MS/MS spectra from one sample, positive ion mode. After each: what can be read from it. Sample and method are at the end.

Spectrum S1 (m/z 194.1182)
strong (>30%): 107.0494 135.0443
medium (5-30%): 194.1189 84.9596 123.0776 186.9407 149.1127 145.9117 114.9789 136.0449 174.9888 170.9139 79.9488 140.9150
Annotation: The ion is C11H16NO2+. A better scan would help confirm this. (p = 0.98). tR 1.0 min.
Candidates, with the chance of each: (4-carboxyphenyl)methyl-trimethylazanium, C[N+](C)(C)Cc1ccc(C(=O)O)cc1 as [M]+ 0.13 | 2-phenyl-2-(trimethylazaniumyl)acetate, C[N+](C)(C)C(C(=O)[O-])c1ccccc1 as [M+H]+ 0.03 | C[N+](C)(C)CC(=O)c1ccc(O)cc1 as [M]+ (in silico) 0.03 | other 0.81
Peak formulas, by exact mass: 107.0494 = C7H7O+ | 135.0443 = C8H7O2+ | 194.1189 = C11H16NO2+ precursor

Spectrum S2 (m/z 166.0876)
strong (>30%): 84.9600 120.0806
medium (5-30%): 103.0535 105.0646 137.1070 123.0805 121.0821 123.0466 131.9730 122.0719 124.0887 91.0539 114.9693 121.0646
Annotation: By mass alone: 120.0806 C8H10N+, 91.0539 C7H7+. Commonly read as 120.0806 (phenylalanine immonium), though other structures fit. No formula scored well. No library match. tR 1.0 min.

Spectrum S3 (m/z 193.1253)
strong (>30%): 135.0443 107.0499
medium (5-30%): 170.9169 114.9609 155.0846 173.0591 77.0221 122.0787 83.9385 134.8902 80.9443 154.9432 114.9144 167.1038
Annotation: No formula scored well. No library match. tR 1.1 min.

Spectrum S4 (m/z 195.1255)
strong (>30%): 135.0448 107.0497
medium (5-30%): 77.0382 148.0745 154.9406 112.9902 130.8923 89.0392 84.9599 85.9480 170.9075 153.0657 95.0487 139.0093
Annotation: No formula scored well. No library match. tR 1.3 min.

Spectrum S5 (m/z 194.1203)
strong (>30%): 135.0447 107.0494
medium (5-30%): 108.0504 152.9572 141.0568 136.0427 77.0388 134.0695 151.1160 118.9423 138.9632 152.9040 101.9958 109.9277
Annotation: No formula scored well. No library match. tR 1.5 min.

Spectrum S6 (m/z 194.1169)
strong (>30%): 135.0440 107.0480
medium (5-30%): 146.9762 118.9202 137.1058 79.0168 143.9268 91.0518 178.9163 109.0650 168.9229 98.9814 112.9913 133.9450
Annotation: Tentative composition C11H16NO2+. tR 1.7 min.

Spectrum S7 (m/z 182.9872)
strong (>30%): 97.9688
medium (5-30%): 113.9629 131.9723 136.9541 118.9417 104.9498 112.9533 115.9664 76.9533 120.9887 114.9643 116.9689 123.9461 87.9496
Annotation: Reads as inorganic or metal-containing ion. (p = 0.80). tR 2.0 min.

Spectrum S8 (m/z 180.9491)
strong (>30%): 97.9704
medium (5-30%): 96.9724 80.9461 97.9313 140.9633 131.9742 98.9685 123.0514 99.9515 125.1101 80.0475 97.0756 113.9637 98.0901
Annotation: Reads as inorganic or metal-containing ion. (p = 0.65). tR 2.0 min.

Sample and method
MS platform: maXis
Run type: blank
Method: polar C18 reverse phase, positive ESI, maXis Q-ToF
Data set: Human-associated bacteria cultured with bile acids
